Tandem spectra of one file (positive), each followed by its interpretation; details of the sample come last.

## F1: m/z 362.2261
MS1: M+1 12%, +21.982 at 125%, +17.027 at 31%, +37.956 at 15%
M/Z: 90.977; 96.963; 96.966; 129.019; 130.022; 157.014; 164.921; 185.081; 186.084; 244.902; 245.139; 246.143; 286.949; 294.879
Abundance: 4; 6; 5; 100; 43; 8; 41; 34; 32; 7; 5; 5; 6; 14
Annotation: Likely Tributyl citrate, CCCCOC(=O)CC(O)(CC(=O)OCCCC)C(=O)OCCCC (C18H32O7, [M+H]+). Likely class: Carboxylic acids and derivatives. What was isolated is the M+1 isotope of that ion. Observed at 2040 s. Energy setting: 27.5.

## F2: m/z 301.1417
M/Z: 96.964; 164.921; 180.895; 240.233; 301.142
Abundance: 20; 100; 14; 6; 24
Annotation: Ion formula C16H22NaO4+; adduct and structure open. Another ion of the same compound would help confirm this. Some main peaks are unassigned, so the spectrum may be mixed. The spectrum may be mixed. Observed at 2040 s. Energy setting: 27.5.

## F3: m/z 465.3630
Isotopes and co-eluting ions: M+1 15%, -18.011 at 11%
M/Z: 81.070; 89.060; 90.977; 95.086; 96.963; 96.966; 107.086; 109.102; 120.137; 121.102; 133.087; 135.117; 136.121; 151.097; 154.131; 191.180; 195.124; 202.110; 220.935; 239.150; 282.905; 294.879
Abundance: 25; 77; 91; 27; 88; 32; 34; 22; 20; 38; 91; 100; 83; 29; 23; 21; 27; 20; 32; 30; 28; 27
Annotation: Low-mass fragments fit 151.097 C6H15O4+, 135.117 C10H15+, 133.087 C6H13O3+, 121.102 C9H13+, 109.102 C8H13+, 107.086 C8H11+, 95.086 C7H11+, 89.060 C4H9O2+, 81.070 C6H9+. Observed at 2040 s. Energy setting: 27.5.

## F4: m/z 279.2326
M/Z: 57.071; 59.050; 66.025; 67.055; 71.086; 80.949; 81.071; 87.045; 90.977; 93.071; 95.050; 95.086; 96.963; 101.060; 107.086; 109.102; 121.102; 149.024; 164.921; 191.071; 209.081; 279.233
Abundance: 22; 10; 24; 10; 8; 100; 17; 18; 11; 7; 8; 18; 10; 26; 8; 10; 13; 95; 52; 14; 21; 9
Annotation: Ion formula C18H31O2+; adduct and structure open. A better scan would help confirm this. Some main peaks are unassigned, so the spectrum may be mixed. The spectrum may be mixed. Observed at 2041 s. Energy setting: 27.5.

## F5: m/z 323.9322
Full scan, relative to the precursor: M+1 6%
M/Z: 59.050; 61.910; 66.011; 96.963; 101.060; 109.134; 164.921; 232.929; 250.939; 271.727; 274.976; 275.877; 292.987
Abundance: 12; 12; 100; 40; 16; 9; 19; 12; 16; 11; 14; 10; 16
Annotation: Reads as inorganic or metal-containing ion. Observed at 2041 s. Energy setting: 27.5.

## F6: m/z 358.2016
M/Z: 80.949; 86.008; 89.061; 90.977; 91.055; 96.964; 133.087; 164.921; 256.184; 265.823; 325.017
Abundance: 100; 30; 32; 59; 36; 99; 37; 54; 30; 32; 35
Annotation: Best ion formula, uncertain: C21H28NO4+. A better scan would help confirm this. Some main peaks are unassigned, so the spectrum may be mixed. The spectrum may be mixed. Observed at 2041 s. Energy setting: 27.5.

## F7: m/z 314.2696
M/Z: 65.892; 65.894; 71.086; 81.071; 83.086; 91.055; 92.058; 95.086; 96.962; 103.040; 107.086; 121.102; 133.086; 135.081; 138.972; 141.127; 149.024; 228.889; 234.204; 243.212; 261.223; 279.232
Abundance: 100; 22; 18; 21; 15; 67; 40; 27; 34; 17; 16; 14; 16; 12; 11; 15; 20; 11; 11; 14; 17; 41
ann: -; -; C5H11+; C6H9+; C6H11+; C7H7+; -; C7H11+; -; C4H7O3+; C8H11+; C9H13+; -; C9H11O+; -; C9H17O+; -; -; -; C18H27+ (H9NO3 lost); C18H29O+ (2 H2O + NH3 lost); C18H31O2+ (H2O + NH3 lost)
Annotation: Ion formula C18H36NO3+; adduct and structure open. The spectrum may be mixed. Observed at 2041 s. Energy setting: 27.5.

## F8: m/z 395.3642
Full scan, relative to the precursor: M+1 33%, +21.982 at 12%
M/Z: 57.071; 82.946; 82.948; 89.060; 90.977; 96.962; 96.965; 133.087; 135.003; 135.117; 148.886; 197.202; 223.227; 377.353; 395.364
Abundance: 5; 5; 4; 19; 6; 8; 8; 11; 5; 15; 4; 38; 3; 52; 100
ann: C4H9+; -; -; -; -; -; -; -; -; C10H15+; -; C12H25N2+; -; C24H45N2O+ (H2O lost); C24H47N2O2+ precursor
Annotation: Best ion formula, uncertain: C24H47N2O2+. Observed at 2041 s. Energy setting: 27.5.

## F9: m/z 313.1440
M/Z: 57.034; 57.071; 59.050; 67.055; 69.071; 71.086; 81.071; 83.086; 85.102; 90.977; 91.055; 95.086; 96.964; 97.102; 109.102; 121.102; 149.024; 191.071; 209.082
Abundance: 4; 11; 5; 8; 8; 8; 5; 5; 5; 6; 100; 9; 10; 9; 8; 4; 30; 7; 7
ann: C3H5O+; C4H9+; C3H7O+; C5H7+; C5H9+; C5H11+; C6H9+; C6H11+; C6H13+; -; C7H7+; C7H11+; -; C7H13+; C8H13+; C9H13+; C8H5O3+; C11H11O3+; C11H13O4+
Annotation: Likely Benzyl butyl phthalate, CCCCOC(=O)c1ccccc1C(=O)OCc1ccccc1 or a close isomer (C19H20O4, [M+H]+). Likely class: Benzene and substituted derivatives. The spectrum may be mixed. Observed at 2042 s. Energy setting: 27.5.
Structure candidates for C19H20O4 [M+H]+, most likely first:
- 0.85 Benzyl butyl phthalate, CCCCOC(=O)c1ccccc1C(=O)OCc1ccccc1
- 0.15 not listed

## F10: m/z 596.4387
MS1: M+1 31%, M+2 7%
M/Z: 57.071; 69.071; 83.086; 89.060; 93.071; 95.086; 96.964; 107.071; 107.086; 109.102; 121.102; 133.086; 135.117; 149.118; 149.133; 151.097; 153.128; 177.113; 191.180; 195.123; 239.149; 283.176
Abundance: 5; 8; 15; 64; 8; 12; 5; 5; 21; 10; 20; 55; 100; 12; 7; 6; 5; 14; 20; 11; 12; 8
ann: C4H9+; C5H9+; C6H11+; C4H9O2+; C7H9+; C7H11+; -; C4H11O3+; C8H11+; C8H13+; C9H13+; C6H13O3+; C10H15+; C7H17O3+; C11H17+; C6H15O4+; C10H17O+; C8H17O4+; C14H23+; C8H19O5+; C10H23O6+; C12H27O7+
Annotation: Best ion formula, uncertain: C30H62NO10+. Observed at 2042 s. Energy setting: 27.5.

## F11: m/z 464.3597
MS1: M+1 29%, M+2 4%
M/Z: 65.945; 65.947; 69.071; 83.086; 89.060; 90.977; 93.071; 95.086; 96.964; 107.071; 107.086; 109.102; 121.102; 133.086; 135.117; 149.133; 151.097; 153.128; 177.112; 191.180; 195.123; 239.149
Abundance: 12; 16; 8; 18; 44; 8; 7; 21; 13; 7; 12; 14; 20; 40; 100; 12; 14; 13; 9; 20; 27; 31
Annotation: Formula candidates: C24H50NO7+ 0.75. The first would be C24H46O7 as [M+NH4]+. If C24H50NO7+: fragments: 239.149 C10H23O6+, 195.123 C8H19O5+, 191.180 C14H23+, 153.128 C10H17O+, 151.097 C6H15O4+, 149.133 C11H17+, 135.117 C10H15+, 121.102 C9H13+, 109.102 C8H13+, 107.086 C8H11+, 107.071 C4H11O3+, 95.086 C7H11+, 93.071 C7H9+, 83.086 C6H11+, 69.071 C5H9+. Observed at 2043 s. Energy setting: 27.5.

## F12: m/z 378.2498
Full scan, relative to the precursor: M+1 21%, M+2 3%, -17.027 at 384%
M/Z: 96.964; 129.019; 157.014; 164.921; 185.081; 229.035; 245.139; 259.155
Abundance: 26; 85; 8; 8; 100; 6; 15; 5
ann: -; C5H5O4+; C6H5O5+; -; C9H13O4+; -; C12H21O5+ (piece *C(O)(CC(=O)OCCCC)C(=O)OCCCC); C13H23O5+
Annotation: Likely Tributyl citrate, CCCCOC(=O)CC(O)(CC(=O)OCCCC)C(=O)OCCCC (C18H32O7, [M+NH4]+). Likely class: Carboxylic acids and derivatives. Observed at 2043 s. Energy setting: 27.5.
Structure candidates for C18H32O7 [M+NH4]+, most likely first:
- 0.72 Tributyl citrate, CCCCOC(=O)CC(O)(CC(=O)OCCCC)C(=O)OCCCC
- 0.05 tris(2-methylpropyl) 2-hydroxypropane-1,2,3-tricarboxylate, CC(C)COC(=O)CC(O)(CC(=O)OCC(C)C)C(=O)OCC(C)C
- 0.03 dibutyl 2-(1-butylperoxyethenyl)-2-hydroxybutanedioate, C=C(OOCCCC)C(O)(CC(=O)OCCCC)C(=O)OCCCC
- 0.20 not listed

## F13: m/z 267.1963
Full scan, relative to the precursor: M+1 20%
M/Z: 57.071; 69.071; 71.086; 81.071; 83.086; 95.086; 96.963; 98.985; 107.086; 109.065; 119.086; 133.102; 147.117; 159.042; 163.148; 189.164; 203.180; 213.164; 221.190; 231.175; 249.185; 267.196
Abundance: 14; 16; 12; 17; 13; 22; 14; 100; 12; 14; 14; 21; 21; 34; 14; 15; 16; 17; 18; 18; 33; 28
ann: C4H9+; C5H9+; C5H11+; C6H9+; C6H11+; C7H11+; -; -; C8H11+; C7H9O+; C9H11+; C10H13+; C11H15+; -; C12H19+; C14H21+ (C2H6O3 lost); C15H23+ (CH2O2 + H2O lost); C16H21+ (3 H2O lost); C15H25O+ (CH2O2 lost); C16H23O+ (2 H2O lost); C16H25O2+ (H2O lost); C16H27O3+ precursor
Annotation: Ion formula C16H27O3+; adduct and structure open. Observed at 2044 s. Energy setting: 27.5.

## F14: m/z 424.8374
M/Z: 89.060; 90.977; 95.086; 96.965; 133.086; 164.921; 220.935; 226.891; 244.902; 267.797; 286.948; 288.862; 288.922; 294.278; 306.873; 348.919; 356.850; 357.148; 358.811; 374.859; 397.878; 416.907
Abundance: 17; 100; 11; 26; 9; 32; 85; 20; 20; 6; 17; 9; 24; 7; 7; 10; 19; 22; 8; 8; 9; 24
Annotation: Reads as inorganic or metal-containing ion. The spectrum may be mixed. Observed at 2044 s. Energy setting: 27.5.

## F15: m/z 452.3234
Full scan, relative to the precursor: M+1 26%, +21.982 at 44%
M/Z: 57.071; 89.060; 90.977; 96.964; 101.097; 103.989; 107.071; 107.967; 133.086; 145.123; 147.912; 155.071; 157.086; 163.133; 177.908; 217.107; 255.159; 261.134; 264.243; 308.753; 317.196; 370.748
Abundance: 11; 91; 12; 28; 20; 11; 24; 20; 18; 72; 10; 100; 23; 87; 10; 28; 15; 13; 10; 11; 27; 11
ann: C4H9+ (piece *CCCC); C4H9O2+; -; -; C6H13O+ (piece *CCOCCCC); -; C4H11O3+; -; C6H13O3+; C8H17O2+ (piece *CCOCCOCCCC); -; C8H11O3+; C8H13O3+; C8H19O3+ (piece *OCCOCCOCCCC); -; C10H17O5+; -; -; -; -; -; -
Annotation: Likely Bis[2-(2-butoxyethoxy)ethyl] hexandioate, CCCCOCCOCCOC(=O)CCCCC(=O)OCCOCCOCCCC (C22H42O8, [M+NH4]+). Observed at 2044 s. Energy setting: 27.5.
Structure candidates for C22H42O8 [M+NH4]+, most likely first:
- 0.75 Bis[2-(2-butoxyethoxy)ethyl] hexandioate, CCCCOCCOCCOC(=O)CCCCC(=O)OCCOCCOCCCC
- 0.25 not listed

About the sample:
Organism: Homo sapiens
MS platform: Thermo Q Exactive Orbitrap
Extract: acetonitrile phase (polar lipids)
Material: adipose tissue
Clinical group: healthy
This injection: extraction phase: ACN; sample source: Gluteal WAT; chromatography: Reversed phase; Thermo Accucore C18 (150 x 2.1mm,2.6um)
Dataset: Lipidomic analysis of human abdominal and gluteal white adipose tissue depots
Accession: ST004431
